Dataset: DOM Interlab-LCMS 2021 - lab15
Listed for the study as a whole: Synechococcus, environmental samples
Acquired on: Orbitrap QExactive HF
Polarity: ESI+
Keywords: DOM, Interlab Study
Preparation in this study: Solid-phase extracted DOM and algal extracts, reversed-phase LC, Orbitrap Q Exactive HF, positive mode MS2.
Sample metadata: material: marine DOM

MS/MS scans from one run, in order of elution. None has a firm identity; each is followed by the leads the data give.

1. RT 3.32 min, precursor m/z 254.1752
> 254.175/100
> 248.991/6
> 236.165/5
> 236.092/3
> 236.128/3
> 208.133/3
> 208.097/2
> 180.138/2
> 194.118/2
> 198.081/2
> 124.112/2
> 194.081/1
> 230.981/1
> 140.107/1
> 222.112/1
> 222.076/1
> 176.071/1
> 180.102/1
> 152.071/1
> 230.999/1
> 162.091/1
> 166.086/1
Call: Ion formula probably C14H24NO3+. This spectrum alone may not be enough to confirm it.

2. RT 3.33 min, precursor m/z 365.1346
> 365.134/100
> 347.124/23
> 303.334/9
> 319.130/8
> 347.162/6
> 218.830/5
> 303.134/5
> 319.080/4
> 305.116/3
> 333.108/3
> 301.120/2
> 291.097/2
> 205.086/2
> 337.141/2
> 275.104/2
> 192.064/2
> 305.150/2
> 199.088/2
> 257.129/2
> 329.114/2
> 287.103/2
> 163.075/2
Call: Ion formula probably C17H21N2O7+. Confidence 0.86.
Peak assignments: m/z 163.075 C10H11O2+ | m/z 199.088 C12H11N2O+ loss of C5H10O6 | m/z 205.086 C12H13O3+ loss of C5H8N2O4 | m/z 257.129 C15H17N2O2+ loss of C2H4O5 | m/z 275.104 C14H15N2O4+ loss of C3H6O3 | m/z 287.103 C15H15N2O4+ loss of C2H6O3 | m/z 301.120 C16H17N2O4+ loss of CH2O2 + H2O | m/z 303.134 C16H19N2O4+ loss of CH2O3 | m/z 319.130 C16H19N2O5+ loss of CH2O2 | m/z 329.114 C17H17N2O5+ loss of 2 H2O | m/z 333.108 C16H17N2O6+ loss of CH4O | m/z 337.141 C16H21N2O6+ loss of CO | m/z 347.124 C17H19N2O6+ loss of H2O | m/z 365.134 precursor

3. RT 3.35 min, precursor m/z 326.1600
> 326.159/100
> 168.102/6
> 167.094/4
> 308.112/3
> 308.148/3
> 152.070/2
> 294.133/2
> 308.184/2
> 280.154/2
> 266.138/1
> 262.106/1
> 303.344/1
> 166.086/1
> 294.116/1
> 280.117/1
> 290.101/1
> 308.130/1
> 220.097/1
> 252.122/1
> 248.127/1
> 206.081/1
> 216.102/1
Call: Ion formula probably C16H24NO6+.

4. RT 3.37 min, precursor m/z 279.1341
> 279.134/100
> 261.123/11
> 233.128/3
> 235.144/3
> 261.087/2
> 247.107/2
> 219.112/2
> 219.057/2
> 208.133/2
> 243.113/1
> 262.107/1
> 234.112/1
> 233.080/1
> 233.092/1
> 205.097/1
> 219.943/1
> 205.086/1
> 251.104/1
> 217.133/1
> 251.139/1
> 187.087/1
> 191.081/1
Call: Ion formula probably C14H19N2O4+. A better scan would help confirm this.

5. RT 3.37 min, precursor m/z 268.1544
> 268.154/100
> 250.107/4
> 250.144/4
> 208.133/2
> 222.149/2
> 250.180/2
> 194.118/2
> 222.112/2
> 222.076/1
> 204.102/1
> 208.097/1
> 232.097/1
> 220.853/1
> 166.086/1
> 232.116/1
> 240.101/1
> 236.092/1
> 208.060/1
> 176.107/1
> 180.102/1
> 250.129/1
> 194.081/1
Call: Ion formula C14H22NO4+; adduct and structure open.

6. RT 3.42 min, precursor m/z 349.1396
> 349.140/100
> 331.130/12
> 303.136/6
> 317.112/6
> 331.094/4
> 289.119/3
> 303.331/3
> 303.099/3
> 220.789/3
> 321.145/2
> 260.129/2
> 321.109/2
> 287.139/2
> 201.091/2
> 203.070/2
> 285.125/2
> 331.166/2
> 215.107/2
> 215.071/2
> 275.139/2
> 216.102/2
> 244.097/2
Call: Ion formula C17H21N2O6+; adduct and structure open. A better scan would help confirm this. Confidence 0.95.
Peak assignments: m/z 201.091 C13H13O2+ loss of C4H8N2O4 | m/z 203.070 C12H11O3+ loss of C5H10N2O3 | m/z 215.071 C13H11O3+ loss of C4H10N2O3 | m/z 215.107 C14H15O2+ loss of C3H6N2O4 | m/z 216.102 C13H14NO2+ loss of C4H7NO4 | m/z 244.097 C14H14NO3+ loss of C3H7NO3 | m/z 260.129 C15H18NO3+ loss of C2H3NO3 | m/z 285.125 C16H17N2O3+ loss of CH2O2 + H2O | m/z 289.119 C15H17N2O4+ loss of C2H4O2 | m/z 303.099 C15H15N2O5+ loss of C2H6O | m/z 303.136 C16H19N2O4+ loss of CH2O2 | m/z 321.109 C15H17N2O6+ loss of C2H4 | m/z 321.145 C16H21N2O5+ loss of CO | m/z 331.130 C17H19N2O5+ loss of H2O | m/z 349.140 precursor

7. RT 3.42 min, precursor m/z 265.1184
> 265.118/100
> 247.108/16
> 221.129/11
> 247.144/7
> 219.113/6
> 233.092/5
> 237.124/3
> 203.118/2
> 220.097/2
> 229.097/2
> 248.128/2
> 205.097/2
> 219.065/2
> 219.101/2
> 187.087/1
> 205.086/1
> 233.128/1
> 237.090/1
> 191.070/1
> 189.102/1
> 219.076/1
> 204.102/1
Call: Ion formula C13H17N2O4+; adduct and structure open. A better scan would help confirm this. Confidence 0.96.
Peak assignments: m/z 187.087 C11H11N2O+ loss of C2H6O3 | m/z 191.070 C11H11O3+ loss of C2H6N2O | m/z 203.118 C12H15N2O+ loss of CH2O3 | m/z 204.102 C12H14NO2+ loss of CH3NO2 | m/z 205.086 C12H13O3+ loss of CH4N2O | m/z 219.076 C11H11N2O3+ loss of C2H6O | m/z 219.113 C12H15N2O2+ loss of CH2O2 | m/z 220.097 C12H14NO3+ loss of CH3NO | m/z 221.129 C12H17N2O2+ loss of CO2 | m/z 237.124 C12H17N2O3+ loss of CO | m/z 247.108 C13H15N2O3+ loss of H2O | m/z 265.118 precursor

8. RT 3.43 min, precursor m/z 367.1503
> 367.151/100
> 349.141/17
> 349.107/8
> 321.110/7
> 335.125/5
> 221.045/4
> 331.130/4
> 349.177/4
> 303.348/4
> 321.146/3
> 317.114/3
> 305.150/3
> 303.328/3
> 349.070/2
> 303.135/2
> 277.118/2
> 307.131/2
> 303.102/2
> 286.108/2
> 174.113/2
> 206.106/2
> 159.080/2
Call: Ion formula probably C17H23N2O7+. Confidence 0.88.
Peak assignments: m/z 174.113 C8H16NO3+ loss of C9H7NO4 | m/z 206.106 C11H14N2O2+• | m/z 221.045 C11H9O5+ loss of C6H14N2O2 | m/z 277.118 C14H17N2O4+ loss of C3H6O3 | m/z 286.108 C16H16NO4+ loss of CH7NO3 | m/z 303.135 C16H19N2O4+ loss of CH2O2 + H2O | m/z 305.150 C16H21N2O4+ loss of CH2O3 | m/z 307.131 C15H19N2O5+ loss of C2H4O2 | m/z 317.114 C16H17N2O5+ loss of CH6O2 | m/z 321.110 C15H17N2O6+ loss of C2H6O | m/z 321.146 C16H21N2O5+ loss of CH2O2 | m/z 331.130 C17H19N2O5+ loss of 2 H2O | m/z 335.125 C16H19N2O6+ loss of CH4O | m/z 349.141 C17H21N2O6+ loss of H2O | m/z 367.151 precursor

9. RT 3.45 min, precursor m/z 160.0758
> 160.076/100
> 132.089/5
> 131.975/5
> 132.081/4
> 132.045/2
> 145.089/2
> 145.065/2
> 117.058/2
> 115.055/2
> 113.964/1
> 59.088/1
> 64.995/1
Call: Ion C10H10NO+, likely [M+H]+ of C10H9NO; structure open.

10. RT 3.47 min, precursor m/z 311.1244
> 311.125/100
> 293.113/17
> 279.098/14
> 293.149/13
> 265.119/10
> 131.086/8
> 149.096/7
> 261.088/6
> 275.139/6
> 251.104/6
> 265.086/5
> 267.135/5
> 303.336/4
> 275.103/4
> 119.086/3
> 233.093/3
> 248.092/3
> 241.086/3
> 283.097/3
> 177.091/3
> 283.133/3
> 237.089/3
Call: Ion formula probably C14H19N2O6+. Confidence 0.81.
Peak assignments: m/z 119.086 C9H11+ loss of C5H8N2O6 | m/z 131.086 C10H11+ loss of C4H8N2O6 | m/z 149.096 C10H13O+ loss of C4H6N2O5 | m/z 177.091 C11H13O2+ loss of C3H6N2O4 | m/z 233.093 C12H13N2O3+ loss of C2H6O3 | m/z 248.092 C13H14NO4+ loss of CH5NO2 | m/z 251.104 C12H15N2O4+ loss of C2H4O2 | m/z 261.088 C13H13N2O4+ loss of CH6O2 | m/z 265.119 C13H17N2O4+ loss of CH2O2 | m/z 267.135 C13H19N2O4+ loss of CO2 | m/z 275.103 C14H15N2O4+ loss of 2 H2O | m/z 279.098 C13H15N2O5+ loss of CH4O | m/z 293.113 C14H17N2O5+ loss of H2O | m/z 311.125 precursor

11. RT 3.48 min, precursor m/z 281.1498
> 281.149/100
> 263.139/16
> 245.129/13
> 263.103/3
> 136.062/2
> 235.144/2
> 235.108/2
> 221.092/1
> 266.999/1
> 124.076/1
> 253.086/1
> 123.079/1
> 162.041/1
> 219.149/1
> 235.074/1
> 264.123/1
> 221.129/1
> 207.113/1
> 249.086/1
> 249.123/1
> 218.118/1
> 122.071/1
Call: Ion formula probably C14H21N2O4+. Confidence 0.57.
Peak assignments: m/z 124.076 C7H10NO+ loss of C7H11NO3 | m/z 207.113 C11H15N2O2+ loss of C3H6O2 | m/z 218.118 C13H16NO2+ loss of CH5NO2 | m/z 219.149 C13H19N2O+ loss of CH2O3 | m/z 221.092 C11H13N2O3+ loss of C3H8O | m/z 221.129 C12H17N2O2+ loss of C2H4O2 | m/z 235.108 C12H15N2O3+ loss of C2H6O | m/z 245.129 C14H17N2O2+ loss of 2 H2O | m/z 263.139 C14H19N2O3+ loss of H2O | m/z 264.123 C14H18NO4+ loss of NH3 | m/z 281.149 precursor

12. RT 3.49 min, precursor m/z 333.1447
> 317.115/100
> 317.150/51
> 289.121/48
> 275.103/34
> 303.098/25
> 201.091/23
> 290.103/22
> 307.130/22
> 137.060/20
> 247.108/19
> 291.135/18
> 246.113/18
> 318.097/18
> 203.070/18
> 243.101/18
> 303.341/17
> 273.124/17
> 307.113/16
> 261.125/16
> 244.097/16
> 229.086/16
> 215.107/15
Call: Ion formula C17H21N2O5+; adduct and structure open. A better scan would help confirm this. Confidence 0.96.
Peak assignments: m/z 137.060 C8H9O2+ loss of C9H12N2O3 | m/z 201.091 C13H13O2+ loss of C4H8N2O3 | m/z 203.070 C12H11O3+ loss of C5H10N2O2 | m/z 215.107 C14H15O2+ loss of C3H6N2O3 | m/z 229.086 C14H13O3+ loss of C3H8N2O2 | m/z 244.097 C14H14NO3+ loss of C3H7NO2 | m/z 246.113 C14H16NO3+ loss of C3H5NO2 | m/z 247.108 C13H15N2O3+ loss of C4H6O2 | m/z 261.125 C14H17N2O3+ loss of C3H4O2 | m/z 273.124 C15H17N2O3+ loss of C2H4O2 | m/z 275.103 C14H15N2O4+ loss of C3H6O | m/z 290.103 C15H16NO5+ loss of C2H5N | m/z 291.135 C15H19N2O4+ loss of C2H2O | m/z 303.098 C15H15N2O5+ loss of C2H6 | m/z 307.130 C15H19N2O5+ loss of C2H2 | m/z 317.115 C16H17N2O5+ loss of CH4

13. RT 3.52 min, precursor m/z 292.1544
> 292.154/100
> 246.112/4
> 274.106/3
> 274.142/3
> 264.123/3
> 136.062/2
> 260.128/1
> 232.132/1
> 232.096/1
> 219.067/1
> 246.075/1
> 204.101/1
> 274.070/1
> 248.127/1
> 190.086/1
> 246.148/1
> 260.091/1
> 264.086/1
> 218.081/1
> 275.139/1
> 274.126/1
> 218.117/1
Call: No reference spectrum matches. No confident formula. Precursor loses CH4O to 260.128. By mass alone: 136.062 C5H6N5+.

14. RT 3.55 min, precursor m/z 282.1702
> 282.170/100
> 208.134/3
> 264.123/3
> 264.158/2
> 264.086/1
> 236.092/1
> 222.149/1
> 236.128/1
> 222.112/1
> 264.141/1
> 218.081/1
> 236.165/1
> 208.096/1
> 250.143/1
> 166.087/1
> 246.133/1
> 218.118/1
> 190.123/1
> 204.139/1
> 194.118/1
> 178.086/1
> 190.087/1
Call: Ion C15H24NO4+, likely [M+H]+ of C15H23NO4; structure open.

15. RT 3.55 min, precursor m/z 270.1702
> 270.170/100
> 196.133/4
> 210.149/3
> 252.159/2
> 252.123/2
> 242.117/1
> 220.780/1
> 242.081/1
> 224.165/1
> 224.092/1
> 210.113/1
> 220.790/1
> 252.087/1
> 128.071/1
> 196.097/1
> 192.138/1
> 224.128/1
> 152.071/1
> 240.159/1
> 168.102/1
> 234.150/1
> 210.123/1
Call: Ion formula C14H24NO4+; adduct and structure open.

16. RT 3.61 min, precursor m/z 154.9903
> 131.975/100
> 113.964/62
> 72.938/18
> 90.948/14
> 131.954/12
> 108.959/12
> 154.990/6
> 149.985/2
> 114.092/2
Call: Likely inorganic or metal-containing ion. Confidence 0.80.

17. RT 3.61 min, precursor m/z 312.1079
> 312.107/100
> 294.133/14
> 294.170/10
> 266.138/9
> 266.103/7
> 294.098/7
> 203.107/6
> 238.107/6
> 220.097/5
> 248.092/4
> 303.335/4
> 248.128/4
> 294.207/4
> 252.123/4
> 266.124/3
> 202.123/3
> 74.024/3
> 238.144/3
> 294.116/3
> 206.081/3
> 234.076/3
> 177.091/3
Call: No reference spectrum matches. No confident formula. Precursor loses H2O to 294.098, CH2O2 to 266.103, CH2O2 + H2O to 248.092, C2H2O3 to 238.107. By mass alone: 74.024 C2H4NO2+.

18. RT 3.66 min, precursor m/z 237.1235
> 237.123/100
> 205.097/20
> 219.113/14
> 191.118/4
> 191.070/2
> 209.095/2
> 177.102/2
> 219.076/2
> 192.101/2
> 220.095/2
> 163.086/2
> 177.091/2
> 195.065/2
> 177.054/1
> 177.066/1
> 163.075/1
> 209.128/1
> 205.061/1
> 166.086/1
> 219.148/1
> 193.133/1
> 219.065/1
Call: Ion formula C12H17N2O3+; adduct and structure open. A better scan would help confirm this. Confidence 0.98.
Peak assignments: m/z 163.075 C10H11O2+ loss of C2H6N2O | m/z 163.086 C9H11N2O+ loss of C3H6O2 | m/z 166.086 C9H12NO2+ loss of C3H5NO | m/z 177.054 C10H9O3+ loss of C2H8N2 | m/z 177.066 C9H9N2O2+ loss of C3H8O | m/z 177.091 C11H13O2+ loss of CH4N2O | m/z 177.102 C10H13N2O+ loss of C2H4O2 | m/z 205.097 C11H13N2O2+ loss of CH4O | m/z 219.113 C12H15N2O2+ loss of H2O | m/z 237.123 precursor

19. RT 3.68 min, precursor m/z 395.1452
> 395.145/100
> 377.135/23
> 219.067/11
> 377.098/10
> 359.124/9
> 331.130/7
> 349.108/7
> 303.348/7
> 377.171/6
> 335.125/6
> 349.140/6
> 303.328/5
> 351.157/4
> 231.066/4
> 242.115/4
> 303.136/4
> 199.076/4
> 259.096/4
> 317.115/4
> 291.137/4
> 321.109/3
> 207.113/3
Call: Ion formula probably C18H23N2O8+. Confidence 0.59.
Peak assignments: m/z 199.076 C13H11O2+ loss of C5H12N2O6 | m/z 207.113 C11H15N2O2+ loss of C7H8O6 | m/z 231.066 C13H11O4+ loss of C5H12N2O4 | m/z 242.115 C12H18O5+• | m/z 259.096 C15H15O4+ loss of C3H8N2O4 | m/z 303.136 C16H19N2O4+ loss of C2H4O4 | m/z 317.115 C16H17N2O5+ loss of C2H6O3 | m/z 321.109 C15H17N2O6+ loss of C3H6O2 | m/z 331.130 C17H19N2O5+ loss of CH2O2 + H2O | m/z 335.125 C16H19N2O6+ loss of C2H4O2 | m/z 349.140 C17H21N2O6+ loss of CH2O2 | m/z 351.157 C17H23N2O6+ loss of CO2 | m/z 377.135 C18H21N2O7+ loss of H2O | m/z 395.145 precursor

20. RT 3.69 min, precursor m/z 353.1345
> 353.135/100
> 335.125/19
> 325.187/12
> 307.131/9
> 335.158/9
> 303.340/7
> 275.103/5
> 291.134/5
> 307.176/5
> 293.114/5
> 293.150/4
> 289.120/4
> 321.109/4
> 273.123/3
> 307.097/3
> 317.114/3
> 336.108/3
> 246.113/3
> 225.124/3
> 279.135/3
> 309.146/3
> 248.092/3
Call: Ion formula probably C16H21N2O7+. Confidence 0.70.
Peak assignments: m/z 225.124 C11H17N2O3+ loss of C5H4O4 | m/z 246.113 C14H16NO3+ loss of C2H5NO4 | m/z 275.103 C14H15N2O4+ loss of C2H6O3 | m/z 279.135 C14H19N2O4+ loss of C2H2O3 | m/z 289.120 C15H17N2O4+ loss of CH2O2 + H2O | m/z 293.114 C14H17N2O5+ loss of C2H4O2 | m/z 307.131 C15H19N2O5+ loss of CH2O2 | m/z 309.146 C15H21N2O5+ loss of CO2 | m/z 317.114 C16H17N2O5+ loss of 2 H2O | m/z 321.109 C15H17N2O6+ loss of CH4O | m/z 335.125 C16H19N2O6+ loss of H2O | m/z 336.108 C16H18NO7+ loss of NH3 | m/z 353.135 precursor
Candidates for C16H20N2O7 [M+H]+, with the chance of each: 0.09 COC(=O)C1=CC(=CC=[N+]2CC(O)CCC2C(=O)[O-])CC(C(=O)O)N1 (in silico) | 0.05 O=C(O)C1=NC(C(=O)O)CC(C=CN2CCCC2C(=O)OCCO)=C1 (in silico) | 0.86 not listed

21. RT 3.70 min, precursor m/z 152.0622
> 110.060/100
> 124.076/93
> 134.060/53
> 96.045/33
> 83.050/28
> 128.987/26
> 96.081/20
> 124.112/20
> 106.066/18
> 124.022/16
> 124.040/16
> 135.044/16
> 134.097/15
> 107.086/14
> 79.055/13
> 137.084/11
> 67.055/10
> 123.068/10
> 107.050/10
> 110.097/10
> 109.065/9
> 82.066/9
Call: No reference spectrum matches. No confident formula.

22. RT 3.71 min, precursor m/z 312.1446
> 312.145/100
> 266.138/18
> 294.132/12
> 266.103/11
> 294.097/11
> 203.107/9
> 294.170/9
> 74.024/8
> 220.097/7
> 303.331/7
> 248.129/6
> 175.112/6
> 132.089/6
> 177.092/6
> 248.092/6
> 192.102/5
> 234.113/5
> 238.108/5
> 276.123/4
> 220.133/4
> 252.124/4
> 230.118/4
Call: Ion C15H22NO6+, likely [M+H]+ of C15H21NO6; structure open. Confidence 0.87.
Peak assignments: m/z 74.024 C2H4NO2+ | m/z 175.112 C12H15O+ loss of C3H7NO5 | m/z 177.092 C11H13O2+ loss of C4H9NO4 | m/z 192.102 C11H14NO2+ loss of C4H8O4 | m/z 203.107 C13H15O2+ loss of C2H7NO4 | m/z 220.097 C12H14NO3+ loss of C3H8O3 | m/z 220.133 C13H18NO2+ loss of C2H4O4 | m/z 230.118 C14H16NO2+ loss of CH6O4 | m/z 234.113 C13H16NO3+ loss of C2H6O3 | m/z 238.108 C12H16NO4+ loss of C3H6O2 | m/z 248.092 C13H14NO4+ loss of C2H8O2 | m/z 248.129 C14H18NO3+ loss of CH2O2 + H2O | m/z 252.124 C13H18NO4+ loss of C2H4O2 | m/z 266.103 C13H16NO5+ loss of C2H6O | m/z 312.145 precursor
Candidates for C15H21NO6 [M+H]+, with the chance of each: 0.32 Domoic acid, CC(=CC=CC(C)C(=O)O)C1CNC(C(=O)O)C1CC(=O)O | 0.68 not listed
